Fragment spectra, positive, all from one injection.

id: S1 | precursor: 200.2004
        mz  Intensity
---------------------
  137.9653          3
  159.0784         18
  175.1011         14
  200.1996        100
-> Ion formula C12H26NO+; adduct and structure open. It comes off at 9.9 min.

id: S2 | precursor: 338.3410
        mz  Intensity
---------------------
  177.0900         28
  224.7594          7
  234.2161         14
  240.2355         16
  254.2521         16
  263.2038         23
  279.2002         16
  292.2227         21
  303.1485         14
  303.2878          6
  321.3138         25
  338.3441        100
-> Tentative composition C22H44NO+. It comes off at 9.8 min.

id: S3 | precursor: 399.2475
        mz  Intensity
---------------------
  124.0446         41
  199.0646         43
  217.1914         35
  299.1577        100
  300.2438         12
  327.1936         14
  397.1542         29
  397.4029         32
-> Ion formula C18H40O7P+; adduct and structure open. A better scan would help confirm this. It comes off at 9.7 min.

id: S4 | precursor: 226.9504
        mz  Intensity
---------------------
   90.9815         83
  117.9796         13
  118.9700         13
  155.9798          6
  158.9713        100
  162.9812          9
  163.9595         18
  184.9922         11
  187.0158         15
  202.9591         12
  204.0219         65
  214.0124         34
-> Reads as salt cluster ion (C3H3O6Na4+). A better scan would help confirm this. Estimated probability 0.94. It comes off at 9.9 min.

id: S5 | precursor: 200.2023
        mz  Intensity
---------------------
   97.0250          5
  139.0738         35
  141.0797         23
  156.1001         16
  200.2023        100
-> Tentative composition C12H26NO+. A better scan would help confirm this. It comes off at 9.3 min.

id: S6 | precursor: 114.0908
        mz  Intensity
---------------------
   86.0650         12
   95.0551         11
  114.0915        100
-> Ion formula C6H12NO+; adduct and structure open. A better scan would help confirm this. It comes off at 9.4 min.

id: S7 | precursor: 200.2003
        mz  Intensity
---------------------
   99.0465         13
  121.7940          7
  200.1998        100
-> Ion formula C12H26NO+; adduct and structure open. A better scan would help confirm this. It comes off at 9.8 min.

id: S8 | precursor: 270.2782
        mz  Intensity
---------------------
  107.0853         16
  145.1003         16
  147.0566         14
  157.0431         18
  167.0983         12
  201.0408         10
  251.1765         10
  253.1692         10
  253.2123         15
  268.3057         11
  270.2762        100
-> Tentative composition C17H36NO+. A better scan would help confirm this. It comes off at 9.7 min.

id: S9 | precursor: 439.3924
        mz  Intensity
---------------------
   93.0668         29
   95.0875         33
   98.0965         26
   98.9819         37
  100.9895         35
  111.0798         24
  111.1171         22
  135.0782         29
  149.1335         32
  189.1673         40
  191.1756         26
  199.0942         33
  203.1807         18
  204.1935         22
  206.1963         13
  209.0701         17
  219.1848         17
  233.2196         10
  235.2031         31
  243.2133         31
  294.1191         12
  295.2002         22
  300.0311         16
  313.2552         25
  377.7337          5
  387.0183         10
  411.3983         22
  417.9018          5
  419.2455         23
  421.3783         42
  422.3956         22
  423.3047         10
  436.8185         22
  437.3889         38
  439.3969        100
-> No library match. No formula scored well. Losses from the precursor: CO to 411.3983. Small ions: 149.1335 C11H17+, 111.1171 C8H15+, 98.0965 C6H12N+. It comes off at 9.4 min.

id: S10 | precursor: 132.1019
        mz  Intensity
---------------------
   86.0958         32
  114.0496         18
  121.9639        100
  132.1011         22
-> C6H14NO2+; most likely C6H13NO2 as [M+H]+. No structure assigned. Much of the strong signal is not assigned to this ion. It comes off at 9.6 min.

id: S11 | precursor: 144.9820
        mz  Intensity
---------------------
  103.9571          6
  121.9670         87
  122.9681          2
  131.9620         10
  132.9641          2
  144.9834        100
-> Likely inorganic or metal-containing ion. Estimated probability 0.80. It comes off at 9.5 min.

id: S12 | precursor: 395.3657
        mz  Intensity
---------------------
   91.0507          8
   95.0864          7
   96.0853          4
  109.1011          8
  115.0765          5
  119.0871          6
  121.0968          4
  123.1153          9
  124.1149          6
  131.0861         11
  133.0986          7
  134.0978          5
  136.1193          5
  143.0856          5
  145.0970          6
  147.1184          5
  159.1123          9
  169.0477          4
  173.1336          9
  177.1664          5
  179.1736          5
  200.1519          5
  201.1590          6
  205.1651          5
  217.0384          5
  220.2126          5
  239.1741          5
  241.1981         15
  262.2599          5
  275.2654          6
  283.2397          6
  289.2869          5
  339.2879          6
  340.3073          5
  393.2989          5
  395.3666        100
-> Tentative composition C29H47+. It comes off at 9.3 min.

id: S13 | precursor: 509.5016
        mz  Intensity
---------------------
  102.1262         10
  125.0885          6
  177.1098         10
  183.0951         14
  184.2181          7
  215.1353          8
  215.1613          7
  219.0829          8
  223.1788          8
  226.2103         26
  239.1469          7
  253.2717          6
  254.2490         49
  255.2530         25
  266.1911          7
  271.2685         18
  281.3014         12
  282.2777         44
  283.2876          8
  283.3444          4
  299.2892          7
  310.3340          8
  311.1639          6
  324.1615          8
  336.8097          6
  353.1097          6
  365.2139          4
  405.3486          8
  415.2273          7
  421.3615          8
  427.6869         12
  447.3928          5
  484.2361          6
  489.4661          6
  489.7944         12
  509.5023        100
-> Tentative composition C32H65N2O2+. A better scan would help confirm this. It comes off at 9.8 min.

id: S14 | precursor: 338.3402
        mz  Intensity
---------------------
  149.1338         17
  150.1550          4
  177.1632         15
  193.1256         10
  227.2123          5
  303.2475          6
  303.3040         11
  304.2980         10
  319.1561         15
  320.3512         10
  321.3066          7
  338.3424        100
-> C22H44NO+; most likely C22H43NO as [M+H]+. No structure assigned. It comes off at 9.3 min.

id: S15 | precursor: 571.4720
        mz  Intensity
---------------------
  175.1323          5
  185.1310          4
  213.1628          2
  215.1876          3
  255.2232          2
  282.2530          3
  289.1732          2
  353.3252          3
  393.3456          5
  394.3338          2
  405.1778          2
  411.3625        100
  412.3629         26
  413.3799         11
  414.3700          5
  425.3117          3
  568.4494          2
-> Tentative composition C37H63O4+. Estimated probability 0.71. It comes off at 9.4 min.
Assigned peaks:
- 175.1323 C9H19O3+
- 185.1310 C14H17+
- 411.3625 C29H47O+
- 413.3799 C29H49O+

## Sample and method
Mass spectrometer: maXis
Run type: blank
Project: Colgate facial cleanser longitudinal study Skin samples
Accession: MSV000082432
